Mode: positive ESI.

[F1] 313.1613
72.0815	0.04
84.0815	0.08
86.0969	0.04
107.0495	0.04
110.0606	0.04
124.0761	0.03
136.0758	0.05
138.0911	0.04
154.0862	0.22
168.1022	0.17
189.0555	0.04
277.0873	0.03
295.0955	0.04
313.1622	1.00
Small ions: 110.0606 C6H8NO+, 107.0495 C7H7O+, 86.0969 C5H12N+, 84.0815 C5H10N+. No confident formula. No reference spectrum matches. RT = 194 s

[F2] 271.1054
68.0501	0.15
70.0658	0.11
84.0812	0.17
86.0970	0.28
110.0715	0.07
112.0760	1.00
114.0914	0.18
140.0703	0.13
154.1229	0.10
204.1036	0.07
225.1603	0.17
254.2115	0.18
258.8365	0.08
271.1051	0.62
Ion C13H16N2NaO3+, likely [M+Na]+ of C13H16N2O3; structure open. This ion alone may not settle the call. Confidence 0.80. RT = 195 s.
Fragment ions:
- 68.0501 C4H6N+
- 70.0658 C4H8N+
- 84.0812 C5H10N+
- 86.0970 C5H12N+
- 112.0760 C6H10NO+
- 114.0914 C6H12NO+
- 140.0703 C7H10NO2+
- 271.1051 precursor

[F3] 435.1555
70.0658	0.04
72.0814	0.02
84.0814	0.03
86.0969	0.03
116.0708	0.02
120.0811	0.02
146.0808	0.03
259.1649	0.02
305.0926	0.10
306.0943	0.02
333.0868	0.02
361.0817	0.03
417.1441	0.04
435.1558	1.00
Ion C19H28N2NaO6S+, likely [M+Na]+ of C19H28N2O6S; structure open. Confidence 0.87. RT = 195 s.
Possible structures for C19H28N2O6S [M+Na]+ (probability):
- 17% CC(C)(CO)C(O)C(=O)NCCC(=O)NCCSC(=O)C(O)c1ccccc1 (in silico)
- 5% CC(C)(CO)C(O)C(=O)NCCC(=O)NCCSC(=O)Cc1ccc(O)cc1 (in silico)
- 78% other
Fragment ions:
- 70.0658 C4H8N+
- 72.0814 C4H10N+
- 84.0814 C5H10N+
- 86.0969 C5H12N+
- 116.0708 C5H10NO2+
- 120.0811 C8H10N+
- 146.0808 C6H12NO3+
- 259.1649 C12H23N2O4+
- 305.0926 C13H18N2NaO3S+
- 435.1558 precursor

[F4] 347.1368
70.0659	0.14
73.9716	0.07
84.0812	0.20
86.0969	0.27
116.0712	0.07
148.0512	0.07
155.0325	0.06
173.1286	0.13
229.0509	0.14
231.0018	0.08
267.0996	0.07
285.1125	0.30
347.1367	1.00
Ion C19H20N2NaO3+, likely [M+Na]+ of C19H20N2O3; structure open. This ion alone may not settle the call. Confidence 0.81. RT = 195 s.
Fragment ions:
- 70.0659 C4H8N+
- 84.0812 C5H10N+
- 86.0969 C5H12N+
- 116.0712 C5H10NO2+
- 148.0512 C9H8O2+•
- 229.0509 C14H8NNaO+•
- 267.0996 C15H16NaO3+ (C4H4N2 lost)
- 285.1125 C18H16NNaO+•
- 347.1367 precursor

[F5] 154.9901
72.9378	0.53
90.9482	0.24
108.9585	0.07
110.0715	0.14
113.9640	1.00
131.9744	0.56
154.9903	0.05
Reads as inorganic or metal-containing ion. Confidence 0.80. RT = 196 s

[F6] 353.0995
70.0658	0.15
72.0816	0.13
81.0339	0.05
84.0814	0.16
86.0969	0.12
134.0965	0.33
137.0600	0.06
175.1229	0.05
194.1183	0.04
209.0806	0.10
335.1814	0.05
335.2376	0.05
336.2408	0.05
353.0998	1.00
Small ions: 134.0965 C9H12N+, 86.0969 C5H12N+, 84.0814 C5H10N+, 81.0339 C5H5O+, 70.0658 C4H8N+. No confident formula. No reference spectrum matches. RT = 196 s

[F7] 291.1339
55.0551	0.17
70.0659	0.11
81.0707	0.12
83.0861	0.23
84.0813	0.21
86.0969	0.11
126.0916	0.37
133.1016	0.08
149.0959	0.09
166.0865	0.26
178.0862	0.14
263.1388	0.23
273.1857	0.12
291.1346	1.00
Ion formula probably C15H19N2O4+. Confidence 0.82. RT = 197 s.
Fragment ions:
- 55.0551 C4H7+
- 70.0659 C4H8N+
- 81.0707 C6H9+
- 83.0861 C6H11+
- 84.0813 C5H10N+
- 86.0969 C5H12N+
- 126.0916 C7H12NO+
- 133.1016 C10H13+
- 149.0959 C10H13O+
- 166.0865 C9H12NO2+
- 178.0862 C10H12NO2+
- 263.1388 C14H19N2O3+ (CO lost)
- 291.1346 precursor

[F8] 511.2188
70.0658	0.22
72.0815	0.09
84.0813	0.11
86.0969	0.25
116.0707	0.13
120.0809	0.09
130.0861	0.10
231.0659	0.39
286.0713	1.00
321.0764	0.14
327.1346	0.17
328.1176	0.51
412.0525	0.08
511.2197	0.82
Small ions: 130.0861 C6H12NO2+, 120.0809 C8H10N+, 116.0707 C5H10NO2+, 86.0969 C5H12N+, 84.0813 C5H10N+, 72.0815 C4H10N+, 70.0658 C4H8N+. No confident formula. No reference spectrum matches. RT = 197 s

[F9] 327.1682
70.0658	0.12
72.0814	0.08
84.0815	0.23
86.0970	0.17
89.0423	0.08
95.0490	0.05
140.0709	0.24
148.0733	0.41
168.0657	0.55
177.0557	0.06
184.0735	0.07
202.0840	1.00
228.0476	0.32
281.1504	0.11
Small ions: 168.0657 C8H10NO3+, 140.0709 C7H10NO2+, 95.0490 C6H7O+, 86.0970 C5H12N+, 72.0814 C4H10N+, 70.0658 C4H8N+. No confident formula. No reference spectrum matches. RT = 197 s

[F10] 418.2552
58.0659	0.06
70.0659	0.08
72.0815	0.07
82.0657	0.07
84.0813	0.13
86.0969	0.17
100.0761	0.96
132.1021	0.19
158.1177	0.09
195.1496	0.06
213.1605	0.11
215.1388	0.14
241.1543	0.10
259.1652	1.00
Ion formula probably C19H36N3O7+. Confidence 0.58. RT = 198 s.
Fragment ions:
- 58.0659 C3H8N+
- 70.0659 C4H8N+
- 72.0815 C4H10N+
- 82.0657 C5H8N+
- 84.0813 C5H10N+
- 86.0969 C5H12N+
- 100.0761 C5H10NO+
- 132.1021 C6H14NO2+
- 158.1177 C8H16NO2+
- 195.1496 C11H19N2O+
- 213.1605 C11H21N2O2+
- 215.1388 C10H19N2O3+
- 241.1543 C12H21N2O3+
- 259.1652 C12H23N2O4+

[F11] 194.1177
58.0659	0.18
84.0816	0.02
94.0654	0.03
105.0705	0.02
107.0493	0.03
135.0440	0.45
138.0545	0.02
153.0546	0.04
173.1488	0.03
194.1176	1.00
[M]+ of C11H16NO2; best candidate, uncertain: (4-carboxyphenyl)methyl-trimethylazanium, C[N+](C)(C)Cc1ccc(C(=O)O)cc1. Confidence 0.56. RT = 198 s.
Possible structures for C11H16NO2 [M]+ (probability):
- 56% (4-carboxyphenyl)methyl-trimethylazanium, C[N+](C)(C)Cc1ccc(C(=O)O)cc1
- 6% (3-carboxyphenyl)methyl-trimethylazanium, C[N+](C)(C)Cc1cccc(C(=O)O)c1
- 38% other
Fragment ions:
- 58.0659 C3H8N+
- 94.0654 C6H8N+
- 107.0493 C7H7O+ (C4H9NO lost)
- 135.0440 C8H7O2+ (C3H9N lost)
- 138.0545 C7H8NO2+ (C4H8 lost)
- 194.1176 precursor

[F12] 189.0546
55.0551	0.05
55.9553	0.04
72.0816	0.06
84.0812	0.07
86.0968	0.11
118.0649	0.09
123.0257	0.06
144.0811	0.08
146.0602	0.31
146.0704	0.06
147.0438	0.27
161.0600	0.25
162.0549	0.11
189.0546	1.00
Losses from the precursor: CO to 161.0600, C2H2O to 147.0438. Small ions: 84.0812 C5H10N+. No confident formula. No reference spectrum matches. RT = 199 s

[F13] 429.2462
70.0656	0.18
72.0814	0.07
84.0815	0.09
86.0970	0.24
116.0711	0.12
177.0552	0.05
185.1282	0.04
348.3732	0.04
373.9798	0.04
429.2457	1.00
Small ions: 116.0711 C5H10NO2+, 86.0970 C5H12N+, 84.0815 C5H10N+, 72.0814 C4H10N+, 70.0656 C4H8N+. No confident formula. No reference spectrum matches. RT = 200 s

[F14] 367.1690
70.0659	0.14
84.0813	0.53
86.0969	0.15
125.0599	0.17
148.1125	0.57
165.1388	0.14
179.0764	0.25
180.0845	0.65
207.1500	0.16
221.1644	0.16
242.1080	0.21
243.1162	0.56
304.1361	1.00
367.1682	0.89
Small ions: 165.1388 C10H17N2+, 148.1125 C10H14N+, 125.0599 C7H9O2+, 86.0969 C5H12N+, 84.0813 C5H10N+. No confident formula. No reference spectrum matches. RT = 200 s

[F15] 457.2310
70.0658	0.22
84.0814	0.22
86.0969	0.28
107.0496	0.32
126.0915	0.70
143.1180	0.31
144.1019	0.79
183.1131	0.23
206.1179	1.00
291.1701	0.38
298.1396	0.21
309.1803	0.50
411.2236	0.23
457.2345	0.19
Small ions: 144.1019 C7H14NO2+, 143.1180 C7H15N2O+, 126.0915 C7H12NO+, 107.0496 C7H7O+, 86.0969 C5H12N+, 84.0814 C5H10N+. No confident formula. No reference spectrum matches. RT = 200 s

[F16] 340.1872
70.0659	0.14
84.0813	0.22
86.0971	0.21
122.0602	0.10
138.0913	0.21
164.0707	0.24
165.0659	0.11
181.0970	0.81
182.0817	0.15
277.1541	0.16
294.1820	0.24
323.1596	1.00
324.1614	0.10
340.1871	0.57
Ion formula probably C16H26N3O5+. Confidence 0.66. RT = 200 s.
Fragment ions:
- 70.0659 C4H8N+
- 84.0813 C5H10N+
- 86.0971 C5H12N+
- 122.0602 C7H8NO+
- 138.0913 C8H12NO+
- 164.0707 C9H10NO2+
- 165.0659 C8H9N2O2+
- 181.0970 C9H13N2O2+
- 182.0817 C9H12NO3+
- 277.1541 C15H21N2O3+ (CH5NO2 lost)
- 294.1820 C15H24N3O3+ (CH2O2 lost)
- 323.1596 C16H23N2O5+ (NH3 lost)
- 340.1871 precursor

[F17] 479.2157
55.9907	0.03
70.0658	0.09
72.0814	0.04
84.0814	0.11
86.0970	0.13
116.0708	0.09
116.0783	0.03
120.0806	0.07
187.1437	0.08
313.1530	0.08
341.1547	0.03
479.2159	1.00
Small ions: 120.0806 C8H10N+, 116.0708 C5H10NO2+, 86.0970 C5H12N+, 84.0814 C5H10N+, 72.0814 C4H10N+, 70.0658 C4H8N+. No confident formula. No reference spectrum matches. RT = 202 s

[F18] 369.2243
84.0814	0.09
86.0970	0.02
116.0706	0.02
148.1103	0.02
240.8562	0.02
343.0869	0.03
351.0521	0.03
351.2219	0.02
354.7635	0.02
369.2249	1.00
Small ions: 116.0706 C5H10NO2+, 86.0970 C5H12N+, 84.0814 C5H10N+. No confident formula. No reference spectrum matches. RT = 202 s

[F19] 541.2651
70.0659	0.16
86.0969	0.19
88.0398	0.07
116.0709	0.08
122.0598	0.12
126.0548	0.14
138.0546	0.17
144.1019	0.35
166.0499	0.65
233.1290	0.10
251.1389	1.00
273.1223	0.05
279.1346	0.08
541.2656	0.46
Small ions: 144.1019 C7H14NO2+, 126.0548 C6H8NO2+, 122.0598 C7H8NO+, 116.0709 C5H10NO2+, 88.0398 C3H6NO2+, 86.0969 C5H12N+. Ranked ion formulas (unconfirmed): C28H37N4O7+ (82% of fragment height). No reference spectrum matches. RT = 203 s

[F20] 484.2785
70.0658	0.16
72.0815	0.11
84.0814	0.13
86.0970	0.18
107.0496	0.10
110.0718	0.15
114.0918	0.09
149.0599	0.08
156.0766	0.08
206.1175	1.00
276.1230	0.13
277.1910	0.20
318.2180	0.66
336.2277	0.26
Ion C27H38N3O5+, likely [M+H]+ of C27H37N3O5; structure open. A better scan would help confirm this. Confidence 0.76. RT = 203 s.
Possible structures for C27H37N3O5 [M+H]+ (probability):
- 46% CC(=O)NCCCCN(CCCNC(=O)CCc1ccc(O)cc1)C(=O)CCc1ccc(O)cc1
- 54% other
Fragment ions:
- 70.0658 C4H8N+
- 72.0815 C4H10N+
- 84.0814 C5H10N+
- 86.0970 C5H12N+
- 107.0496 C7H7O+
- 110.0718 C5H8N3+
- 114.0918 C6H12NO+
- 149.0599 C9H9O2+
- 156.0766 C6H10N3O2+
- 206.1175 C12H16NO2+
- 276.1230 C15H18NO4+
- 277.1910 C16H25N2O2+
- 318.2180 C18H28N3O2+
- 336.2277 C18H30N3O3+

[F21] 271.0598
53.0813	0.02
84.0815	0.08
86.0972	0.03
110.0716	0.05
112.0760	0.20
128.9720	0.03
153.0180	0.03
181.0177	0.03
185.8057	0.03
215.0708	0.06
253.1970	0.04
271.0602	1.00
Small ions: 112.0760 C6H10NO+, 110.0716 C5H8N3+, 86.0972 C5H12N+, 84.0815 C5H10N+. No confident formula. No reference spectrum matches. RT = 203 s

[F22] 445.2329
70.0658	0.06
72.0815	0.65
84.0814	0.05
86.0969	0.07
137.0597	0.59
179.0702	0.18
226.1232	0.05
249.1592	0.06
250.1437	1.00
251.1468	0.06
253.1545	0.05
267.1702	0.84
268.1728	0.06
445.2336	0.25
[M+H]+ of C24H32N2O6; best candidate, uncertain: JBIR-94, COc1cc(CCC(=O)NCCCCNC(=O)CCc2ccc(O)c(OC)c2)ccc1O. Likely class: Phenols. Confidence 0.69. RT = 204 s.
Possible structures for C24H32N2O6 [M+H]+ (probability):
- 69% JBIR-94, COc1cc(CCC(=O)NCCCCNC(=O)CCc2ccc(O)c(OC)c2)ccc1O
- 31% other
Fragment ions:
- 70.0658 C4H8N+
- 72.0815 C4H10N+
- 84.0814 C5H10N+
- 86.0969 C5H12N+
- 137.0597 C8H9O2+
- 179.0702 C10H11O3+
- 226.1232 C15H16NO+
- 249.1592 C14H21N2O2+
- 250.1437 C14H20NO3+
- 253.1545 C13H21N2O3+
- 267.1702 C14H23N2O3+
- 445.2336 precursor

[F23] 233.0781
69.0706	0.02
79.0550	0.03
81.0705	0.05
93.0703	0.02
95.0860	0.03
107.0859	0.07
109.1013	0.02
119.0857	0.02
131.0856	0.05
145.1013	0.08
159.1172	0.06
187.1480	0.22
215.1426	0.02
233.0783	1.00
Ion C11H14NaO4+, likely [M+Na]+ of C11H14O4; structure open. Confidence 0.83. RT = 204 s.
Possible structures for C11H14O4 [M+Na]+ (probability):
- 13% COc1ccc(CCC(=O)O)cc1OC
- 87% other
Fragment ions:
- 69.0706 C5H9+
- 79.0550 C6H7+
- 81.0705 C6H9+
- 93.0703 C7H9+
- 95.0860 C7H11+
- 107.0859 C8H11+
- 109.1013 C8H13+
- 119.0857 C9H11+
- 131.0856 C10H11+
- 233.0783 precursor

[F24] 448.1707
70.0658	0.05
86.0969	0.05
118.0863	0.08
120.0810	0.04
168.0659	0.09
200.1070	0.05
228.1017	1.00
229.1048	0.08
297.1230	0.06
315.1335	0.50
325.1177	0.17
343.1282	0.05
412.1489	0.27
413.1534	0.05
Small ions: 168.0659 C8H10NO3+, 118.0863 C5H12NO2+. Ranked ion formulas (unconfirmed): C17H32NNaO9P+ (93% of fragment height). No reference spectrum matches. RT = 205 s

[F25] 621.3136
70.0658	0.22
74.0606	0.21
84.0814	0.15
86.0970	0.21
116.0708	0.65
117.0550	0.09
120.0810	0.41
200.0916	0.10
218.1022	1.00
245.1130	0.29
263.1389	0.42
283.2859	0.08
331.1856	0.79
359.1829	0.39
Ion C30H45N4O10+, likely [M+H]+ of C30H44N4O10; structure open. Confidence 0.79. RT = 206 s.
Fragment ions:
- 70.0658 C4H8N+
- 74.0606 C3H8NO+
- 84.0814 C5H10N+
- 86.0970 C5H12N+
- 116.0708 C5H10NO2+
- 117.0550 C5H9O3+
- 120.0810 C8H10N+
- 200.0916 C9H14NO4+
- 218.1022 C9H16NO5+
- 245.1130 C10H17N2O5+
- 263.1389 C14H19N2O3+
- 283.2859 C16H35N4+
- 359.1829 C16H27N2O7+

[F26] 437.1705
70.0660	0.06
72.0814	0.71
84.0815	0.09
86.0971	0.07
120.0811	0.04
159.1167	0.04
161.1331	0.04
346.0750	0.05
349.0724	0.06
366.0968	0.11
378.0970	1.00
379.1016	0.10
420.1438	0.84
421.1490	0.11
Ion formula probably C24H25N2O6+. Confidence 0.82. RT = 206 s.
Fragment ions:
- 70.0660 C4H8N+
- 72.0814 C4H10N+
- 84.0815 C5H10N+
- 86.0971 C5H12N+
- 161.1331 C12H17+
- 349.0724 C20H13O6+ (C4H12N2 lost)
- 366.0968 C20H16NO6+ (C4H9N lost)
- 378.0970 C21H16NO6+ (C3H9N lost)
- 420.1438 C24H22NO6+ (NH3 lost)

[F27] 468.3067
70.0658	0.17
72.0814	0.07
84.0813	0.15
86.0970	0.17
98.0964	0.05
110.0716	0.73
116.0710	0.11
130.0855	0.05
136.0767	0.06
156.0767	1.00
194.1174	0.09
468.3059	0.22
Ion formula probably C24H42N3O6+. A better scan would help confirm this. Confidence 0.85. RT = 207 s.
Fragment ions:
- 70.0658 C4H8N+
- 72.0814 C4H10N+
- 84.0813 C5H10N+
- 86.0970 C5H12N+
- 98.0964 C6H12N+
- 110.0716 C5H8N3+
- 116.0710 C5H10NO2+
- 130.0855 C6H12NO2+
- 136.0767 C8H10NO+
- 156.0767 C6H10N3O2+
- 194.1174 C11H16NO2+
- 468.3059 precursor

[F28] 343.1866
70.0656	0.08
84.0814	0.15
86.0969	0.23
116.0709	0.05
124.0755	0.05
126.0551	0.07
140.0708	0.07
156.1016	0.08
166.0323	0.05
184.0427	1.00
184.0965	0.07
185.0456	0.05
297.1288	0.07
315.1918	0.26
Ion formula probably C16H27N2O6+. A better scan would help confirm this. Some main peaks are unassigned, so the spectrum may be mixed. RT = 207 s

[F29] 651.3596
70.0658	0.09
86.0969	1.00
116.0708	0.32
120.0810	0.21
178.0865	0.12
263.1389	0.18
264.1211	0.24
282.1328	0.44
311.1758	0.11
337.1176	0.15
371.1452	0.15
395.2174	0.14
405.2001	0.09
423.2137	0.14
Ion C32H51N4O10+, likely [M+H]+ of C32H50N4O10; structure open. A better scan would help confirm this. Confidence 0.81. RT = 208 s.
Fragment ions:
- 70.0658 C4H8N+
- 86.0969 C5H12N+
- 116.0708 C5H10NO2+
- 120.0810 C8H10N+
- 178.0865 C10H12NO2+
- 263.1389 C14H19N2O3+
- 282.1328 C12H18N4O4+•
- 311.1758 C19H23N2O2+
- 337.1176 C19H17N2O4+
- 371.1452 C16H23N2O8+
- 395.2174 C20H31N2O6+
- 423.2137 C21H31N2O7+

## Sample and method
Organism or sample type: Rattus norvegicus
Instrument: Q Exactive
Material: feces
Treatment: control diet
Strain: Sprague Dawley
Time: time point 1
Method: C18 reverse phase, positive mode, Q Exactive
Extract: methanol-water methanol-water (1:1)
Latitude and longitude as deposited: 42.06 N, 87.67 W
Study: ONR Primary - Stool and Plasma
Accession: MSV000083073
